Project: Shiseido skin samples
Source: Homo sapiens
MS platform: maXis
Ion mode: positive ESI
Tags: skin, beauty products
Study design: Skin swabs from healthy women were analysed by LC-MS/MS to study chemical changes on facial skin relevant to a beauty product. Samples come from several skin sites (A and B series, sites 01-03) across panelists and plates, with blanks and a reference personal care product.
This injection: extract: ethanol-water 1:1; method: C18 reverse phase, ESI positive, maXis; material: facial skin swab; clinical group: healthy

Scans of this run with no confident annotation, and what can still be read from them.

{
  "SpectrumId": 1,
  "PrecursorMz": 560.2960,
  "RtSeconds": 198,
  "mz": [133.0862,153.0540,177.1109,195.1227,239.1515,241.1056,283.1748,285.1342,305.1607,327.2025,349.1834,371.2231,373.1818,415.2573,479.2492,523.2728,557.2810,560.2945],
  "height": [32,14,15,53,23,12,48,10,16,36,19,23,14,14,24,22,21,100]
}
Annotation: Ranked ion formulas (unconfirmed): C27H47NO9P+ (score 0.11, explains 96%).

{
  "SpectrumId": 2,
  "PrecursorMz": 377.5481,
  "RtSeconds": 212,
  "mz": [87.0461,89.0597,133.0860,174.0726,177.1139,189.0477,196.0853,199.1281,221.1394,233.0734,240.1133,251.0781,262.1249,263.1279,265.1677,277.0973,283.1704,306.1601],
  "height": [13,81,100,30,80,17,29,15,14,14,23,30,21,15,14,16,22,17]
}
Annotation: Fragments with one fitting formula: 89.0597 C4H9O2+. Commonly read as 89.0597 (polyethylene glycol unit), though other structures fit.

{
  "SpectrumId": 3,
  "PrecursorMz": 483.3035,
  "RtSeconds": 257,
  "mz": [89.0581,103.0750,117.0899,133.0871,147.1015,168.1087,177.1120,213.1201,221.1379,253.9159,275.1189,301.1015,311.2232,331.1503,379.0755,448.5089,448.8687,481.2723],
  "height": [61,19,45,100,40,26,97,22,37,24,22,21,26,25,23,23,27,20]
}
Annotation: Fragments with one fitting formula: 89.0581 C4H9O2+. Commonly read as 89.0581 (polyethylene glycol unit), though other structures fit.

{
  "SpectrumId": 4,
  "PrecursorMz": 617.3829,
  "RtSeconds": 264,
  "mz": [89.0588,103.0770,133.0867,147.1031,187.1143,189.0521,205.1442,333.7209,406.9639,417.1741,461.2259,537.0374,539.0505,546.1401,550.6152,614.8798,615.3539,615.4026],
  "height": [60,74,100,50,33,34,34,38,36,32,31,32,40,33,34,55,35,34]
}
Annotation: Fragments with one fitting formula: 103.0770 C5H11O2+, 89.0588 C4H9O2+. Commonly read as 89.0588 (polyethylene glycol unit), though other structures fit.

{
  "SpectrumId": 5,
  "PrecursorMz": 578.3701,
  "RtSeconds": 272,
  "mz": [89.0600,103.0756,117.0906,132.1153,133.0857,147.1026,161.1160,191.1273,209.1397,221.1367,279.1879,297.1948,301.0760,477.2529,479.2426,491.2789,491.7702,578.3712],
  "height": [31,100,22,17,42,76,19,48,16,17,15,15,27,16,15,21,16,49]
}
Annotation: Ion formula probably C25H56NO13+. (p = 0.58).
Candidates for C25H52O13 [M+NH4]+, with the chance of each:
- COCCOCCOCCOCCOCCOCCOCCOCCOCCOCCOCCOCCO: 38%
- other: 62%
Peaks:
- m/z 578.3712 C25H56NO13+ precursor
- m/z 477.2529 C19H41O13+
- m/z 301.0760 C9H17O11+
- m/z 221.1367 C10H21O5+
- m/z 209.1397 C9H21O5+
- m/z 191.1273 C9H19O4+
- m/z 161.1160 C8H17O3+
- m/z 147.1026 C7H15O3+
- m/z 133.0857 C6H13O3+
- m/z 117.0906 C6H13O2+
- m/z 103.0756 C5H11O2+
- m/z 89.0600 C4H9O2+

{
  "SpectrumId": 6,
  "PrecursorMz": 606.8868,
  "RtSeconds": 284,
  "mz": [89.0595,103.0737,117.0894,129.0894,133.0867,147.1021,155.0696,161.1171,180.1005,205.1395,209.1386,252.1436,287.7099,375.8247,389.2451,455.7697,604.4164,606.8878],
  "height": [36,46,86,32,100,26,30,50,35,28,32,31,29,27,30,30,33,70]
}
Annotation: Fragments with one fitting formula: 89.0595 C4H9O2+. Commonly read as 89.0595 (polyethylene glycol unit), though other structures fit.

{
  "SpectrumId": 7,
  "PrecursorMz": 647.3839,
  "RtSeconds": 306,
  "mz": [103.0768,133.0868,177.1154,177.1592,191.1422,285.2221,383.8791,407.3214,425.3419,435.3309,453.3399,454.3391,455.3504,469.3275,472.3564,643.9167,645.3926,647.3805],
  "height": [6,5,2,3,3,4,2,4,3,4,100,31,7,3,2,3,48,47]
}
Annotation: Ion formula probably C36H55O10+.

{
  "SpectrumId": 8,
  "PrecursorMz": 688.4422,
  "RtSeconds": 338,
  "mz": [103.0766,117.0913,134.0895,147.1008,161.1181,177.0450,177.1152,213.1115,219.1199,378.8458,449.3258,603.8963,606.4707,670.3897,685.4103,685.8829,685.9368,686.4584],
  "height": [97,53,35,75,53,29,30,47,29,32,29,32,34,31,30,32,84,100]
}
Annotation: No confident match or formula.
